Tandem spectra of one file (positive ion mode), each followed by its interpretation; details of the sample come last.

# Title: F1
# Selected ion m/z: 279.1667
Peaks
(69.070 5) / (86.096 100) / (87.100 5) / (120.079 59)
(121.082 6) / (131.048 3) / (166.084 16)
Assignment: [M+H]+ of C15H22N2O3; probably H-Ile-Phe, CCC(C)C(N)C(=O)NC(Cc1ccccc1)C(=O)O or a near isomer. Class: Carboxylic acids and derivatives. Confidence 0.73. Observed at 3.3 min.
Candidates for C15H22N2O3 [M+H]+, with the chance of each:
  H-Ile-Phe, CCC(C)C(N)C(=O)NC(Cc1ccccc1)C(=O)O: 0.35
  H-Leu-Phe-OH, CC(C)CC(N)C(=O)NC(Cc1ccccc1)C(=O)O: 0.22
  other: 0.43
Peak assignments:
  69.070 C5H9+
  86.096 C5H12N+
  120.079 C8H10N+
  166.084 C9H12NO2+

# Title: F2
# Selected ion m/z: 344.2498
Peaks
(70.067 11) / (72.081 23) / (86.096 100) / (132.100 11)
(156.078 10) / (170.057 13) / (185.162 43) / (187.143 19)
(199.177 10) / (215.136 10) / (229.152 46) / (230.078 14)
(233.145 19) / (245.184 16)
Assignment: Tentative composition C17H34N3O4+. Confidence 0.58. Observed at 3.6 min.
Candidates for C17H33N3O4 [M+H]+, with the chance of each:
  Leu-Val-Ile, CCC(C)C(NC(=O)C(NC(=O)C(N)CC(C)C)C(C)C)C(=O)O: 0.10
  Val-Ile-Leu, CCC(C)C(NC(=O)C(N)C(C)C)C(=O)NC(CC(C)C)C(=O)O: 0.04
  Val-Ile-Ile, CCC(C)C(NC(=O)C(NC(=O)C(N)C(C)C)C(C)CC)C(=O)O: 0.04
  CCCC(N)C(=O)NC(C(=O)NC(C(=O)O)C(C)CC)C(C)CC (in silico): 0.04
  other: 0.78
Peak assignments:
  72.081 C4H10N+
  86.096 C5H12N+
  132.100 C6H14NO2+
  187.143 C9H19N2O2+
  199.177 C11H23N2O+
  215.136 C10H19N2O3+
  229.152 C11H21N2O3+
  245.184 C12H25N2O3+ (loss of C5H9NO)

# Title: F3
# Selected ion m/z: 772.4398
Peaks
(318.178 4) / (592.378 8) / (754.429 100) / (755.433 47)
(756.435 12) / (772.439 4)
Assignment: Ion C39H66NO14+, likely [M+H]+ of C39H65NO14; structure open. Confidence 0.77. Observed at 3.6 min.
Peak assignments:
  592.378 C33H54NO8+
  754.429 C39H64NO13+ (loss of H2O)
  772.439 precursor

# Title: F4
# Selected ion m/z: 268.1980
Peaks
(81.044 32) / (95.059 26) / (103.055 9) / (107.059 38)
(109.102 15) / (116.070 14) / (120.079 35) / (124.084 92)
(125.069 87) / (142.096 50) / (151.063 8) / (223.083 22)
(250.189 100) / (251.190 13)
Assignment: [M+H]+ of C14H25N3O2; best candidate, uncertain: CCCCCCCC(=O)NC(CO)Cc1cnc[nH]1. Confidence 0.61. Observed at 3.8 min.
Candidates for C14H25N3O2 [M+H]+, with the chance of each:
  CCCCCCCC(=O)NC(CO)Cc1cnc[nH]1: 0.61
  other: 0.39
Peak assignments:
  81.044 C4H5N2+
  95.059 C5H7N2+
  103.055 C8H7+
  107.059 C6H7N2+
  109.102 C8H13+
  116.070 C5H10NO2+
  120.079 C8H10N+
  124.084 C6H10N3+
  125.069 C6H9N2O+
  142.096 C6H12N3O+
  250.189 C14H24N3O+ (loss of H2O)

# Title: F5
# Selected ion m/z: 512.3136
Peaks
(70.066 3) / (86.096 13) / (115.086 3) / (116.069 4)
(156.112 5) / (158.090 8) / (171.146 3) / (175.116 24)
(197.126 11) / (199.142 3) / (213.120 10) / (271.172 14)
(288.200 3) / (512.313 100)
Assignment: Fragments with one fitting formula: 116.069 C5H10NO2+, 115.086 C5H11N2O+, 86.096 C5H12N+, 70.066 C4H8N+. Commonly read as 86.096 (leucine or isoleucine immonium), though other structures fit. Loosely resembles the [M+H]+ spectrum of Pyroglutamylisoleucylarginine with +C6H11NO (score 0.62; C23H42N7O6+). Observed at 3.6 min.

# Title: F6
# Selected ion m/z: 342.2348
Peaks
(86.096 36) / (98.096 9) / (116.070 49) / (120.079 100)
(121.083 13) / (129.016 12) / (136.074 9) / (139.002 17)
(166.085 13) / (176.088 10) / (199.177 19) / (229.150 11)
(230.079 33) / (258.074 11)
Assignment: Fragments with one fitting formula: 116.070 C5H10NO2+, 98.096 C6H12N+, 86.096 C5H12N+. Commonly read as 86.096 (leucine or isoleucine immonium), though other structures fit. Observed at 3.3 min.

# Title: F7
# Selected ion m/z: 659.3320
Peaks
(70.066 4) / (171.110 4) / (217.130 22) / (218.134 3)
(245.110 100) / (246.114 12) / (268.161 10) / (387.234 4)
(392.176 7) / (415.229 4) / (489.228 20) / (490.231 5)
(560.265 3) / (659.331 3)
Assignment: [M+H]+ of C32H46N6O9; probably CC(NC(=O)C(N)C(C)C)C(=O)N1CCCC1C(=O)NC(Cc1ccccc1)C(=O)N1CCCC1C(=O)NC(CCC(=O)O)C(=O)O or a near isomer. Class: Carboxylic acids and derivatives. Confidence 0.80. Observed at 3.7 min.
Candidates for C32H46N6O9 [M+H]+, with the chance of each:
  CC(NC(=O)C(N)C(C)C)C(=O)N1CCCC1C(=O)NC(Cc1ccccc1)C(=O)N1CCCC1C(=O)NC(CCC(=O)O)C(=O)O: 0.80
  other: 0.20

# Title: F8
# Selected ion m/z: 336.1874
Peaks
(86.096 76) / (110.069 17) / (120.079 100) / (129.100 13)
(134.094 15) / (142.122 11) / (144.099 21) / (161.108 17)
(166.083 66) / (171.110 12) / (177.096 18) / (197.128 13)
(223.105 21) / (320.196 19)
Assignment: Tentative composition C17H26N3O4+. Confidence 0.56. Observed at 3.6 min.
Candidates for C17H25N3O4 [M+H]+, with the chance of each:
  Leu-Gly-Phe, CC(C)CC(N)C(=O)NCC(=O)NC(Cc1ccccc1)C(=O)O: 0.29
  Gly-Leu-Phe, CC(C)CC(NC(=O)CN)C(=O)NC(Cc1ccccc1)C(=O)O: 0.12
  Ile-Gly-Phe, CCC(C)C(N)C(=O)NCC(=O)NC(Cc1ccccc1)C(=O)O: 0.05
  other: 0.54
Peak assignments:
  86.096 C5H12N+
  110.069 C5H8N3+
  120.079 C8H10N+
  129.100 C6H13N2O+
  134.094 C9H12N+
  142.122 C8H16NO+
  171.110 C8H15N2O2+
  197.128 C10H17N2O2+
  223.105 C11H15N2O3+

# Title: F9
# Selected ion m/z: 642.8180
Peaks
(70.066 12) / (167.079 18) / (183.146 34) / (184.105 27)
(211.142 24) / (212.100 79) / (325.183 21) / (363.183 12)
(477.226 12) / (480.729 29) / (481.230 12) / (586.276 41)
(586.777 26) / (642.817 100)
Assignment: Fragments with one fitting formula: 70.066 C4H8N+. Commonly read as 70.066 (proline immonium), though other structures fit. Observed at 3.4 min.

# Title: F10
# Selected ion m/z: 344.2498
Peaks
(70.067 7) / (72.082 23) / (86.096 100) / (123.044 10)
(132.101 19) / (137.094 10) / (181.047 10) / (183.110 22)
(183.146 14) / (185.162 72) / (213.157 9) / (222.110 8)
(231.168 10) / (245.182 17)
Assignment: Ion C17H34N3O4+, likely [M+H]+ of C17H33N3O4; structure open. This scan alone may not settle the call. Confidence 0.89. Observed at 3.7 min.
Peak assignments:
  72.082 C4H10N+
  86.096 C5H12N+
  123.044 C7H7O2+
  132.101 C6H14NO2+
  183.110 C9H15N2O2+
  213.157 C11H21N2O2+
  231.168 C11H23N2O3+

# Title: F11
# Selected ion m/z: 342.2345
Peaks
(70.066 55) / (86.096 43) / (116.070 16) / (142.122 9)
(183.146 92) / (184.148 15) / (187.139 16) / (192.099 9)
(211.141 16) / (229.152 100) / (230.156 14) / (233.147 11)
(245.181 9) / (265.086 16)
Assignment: Tentatively diprotin A, CCC(C)C(N)C(=O)N1CCCC1C(=O)NC(C(=O)O)C(C)CC or a related isomer (C17H31N3O4, [M+H]+). Class: Carboxylic acids and derivatives. Confidence 0.58. Observed at 3.6 min.
Candidates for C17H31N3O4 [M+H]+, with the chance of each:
  diprotin A, CCC(C)C(N)C(=O)N1CCCC1C(=O)NC(C(=O)O)C(C)CC: 0.31
  CCC(C)C(NC(=O)C1CCCN1C(=O)C(N)C(C)(C)C)C(=O)O: 0.09
  Leu-Pro-Ile, CCC(C)C(NC(=O)C1CCCN1C(=O)C(N)CC(C)C)C(=O)O: 0.08
  Ile-Pro-Leu, CCC(C)C(N)C(=O)N1CCCC1C(=O)NC(CC(C)C)C(=O)O: 0.06
  other: 0.46
Peak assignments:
  70.066 C4H8N+
  86.096 C5H12N+
  116.070 C5H10NO2+
  142.122 C8H16NO+
  183.146 C10H19N2O+
  211.141 C11H19N2O2+
  229.152 C11H21N2O3+
  233.147 C10H21N2O4+

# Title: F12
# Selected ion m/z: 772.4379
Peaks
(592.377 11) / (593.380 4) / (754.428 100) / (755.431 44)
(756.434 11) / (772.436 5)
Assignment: Ion C39H66NO14+, likely [M+H]+ of C39H65NO14; structure open. Confidence 0.77. Observed at 3.8 min.
Peak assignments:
  592.377 C33H54NO8+
  754.428 C39H64NO13+ (loss of H2O)
  772.436 precursor

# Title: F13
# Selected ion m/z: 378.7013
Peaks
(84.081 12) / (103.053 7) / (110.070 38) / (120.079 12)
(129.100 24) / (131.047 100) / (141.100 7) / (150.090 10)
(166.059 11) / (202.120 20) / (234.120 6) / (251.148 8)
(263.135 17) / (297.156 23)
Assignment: Fragments with one fitting formula: 84.081 C5H10N+. Observed at 3.2 min.

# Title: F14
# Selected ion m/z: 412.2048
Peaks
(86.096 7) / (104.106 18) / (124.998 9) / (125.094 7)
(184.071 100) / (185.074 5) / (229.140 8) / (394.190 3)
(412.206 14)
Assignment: Tentatively the lipid LPC 9:1;O (C17H34NO8P, [M+H]+). Confidence 0.50. Observed at 3.5 min.
Peak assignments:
  86.096 C5H12N+
  104.106 C5H14NO+
  124.998 C2H6O4P+
  125.094 C8H13O+
  184.071 C5H15NO4P+
  229.140 C12H21O4+
  412.206 precursor

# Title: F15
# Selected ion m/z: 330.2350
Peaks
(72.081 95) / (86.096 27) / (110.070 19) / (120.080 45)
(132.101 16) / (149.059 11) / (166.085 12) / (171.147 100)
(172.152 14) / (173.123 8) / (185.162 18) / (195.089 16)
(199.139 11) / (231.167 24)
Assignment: Tentative composition C16H32N3O4+. This spectrum alone may not be enough to confirm it. Confidence 0.66. Observed at 3.3 min.
Peak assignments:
  72.081 C4H10N+
  86.096 C5H12N+
  110.070 C5H8N3+
  120.080 C8H10N+
  132.101 C6H14NO2+
  149.059 C9H9O2+
  166.085 C9H12NO2+
  171.147 C9H19N2O+
  231.167 C11H23N2O3+ (loss of C5H9NO)

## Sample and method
Source given for the study: food metagenome
MS platform: maXis
Preparation in this study: Standard ethanol extraction of food; C18 reversed-phase UHPLC, Bruker maXis Impact, positive polarity LC-MS/MS.
Material: Peanut_butter
Method: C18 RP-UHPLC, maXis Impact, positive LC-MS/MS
Extract: ethanol
Data set: GFOP - Food - Plate13 complex
